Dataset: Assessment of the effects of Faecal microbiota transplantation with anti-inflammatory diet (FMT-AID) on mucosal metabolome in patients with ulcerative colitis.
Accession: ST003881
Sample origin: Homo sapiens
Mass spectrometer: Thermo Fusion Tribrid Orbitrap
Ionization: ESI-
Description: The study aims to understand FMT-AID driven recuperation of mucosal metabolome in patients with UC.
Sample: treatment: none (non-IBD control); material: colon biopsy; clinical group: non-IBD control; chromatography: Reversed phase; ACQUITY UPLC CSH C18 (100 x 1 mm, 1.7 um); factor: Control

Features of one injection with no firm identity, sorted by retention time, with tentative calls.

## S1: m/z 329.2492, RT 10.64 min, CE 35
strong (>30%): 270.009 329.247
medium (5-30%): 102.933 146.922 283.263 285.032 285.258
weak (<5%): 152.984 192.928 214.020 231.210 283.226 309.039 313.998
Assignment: Composition C22H33O2-; not identified further.

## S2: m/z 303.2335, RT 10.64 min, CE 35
strong (>30%): 303.231 [C20H31O2- (precursor)]
medium (5-30%): 259.242 [C19H31- (CO2 lost)]
weak (<5%): 79.970 83.049 [C5H7O-] 97.123 107.117 109.021 114.075 122.946 125.976 177.197 205.195 [C15H25- (C5H6O2 lost)] 217.074 285.220 [C20H29O- (H2O lost)]
Assignment: Likely formula C20H32O2 ([M-H]-, ion C20H31O2-). This scan alone may not settle the call.

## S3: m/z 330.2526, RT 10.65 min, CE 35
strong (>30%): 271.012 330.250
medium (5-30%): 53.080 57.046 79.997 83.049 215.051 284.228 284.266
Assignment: Composition C22H33O2-; not identified further. What was isolated is the M+1 isotope of that ion.
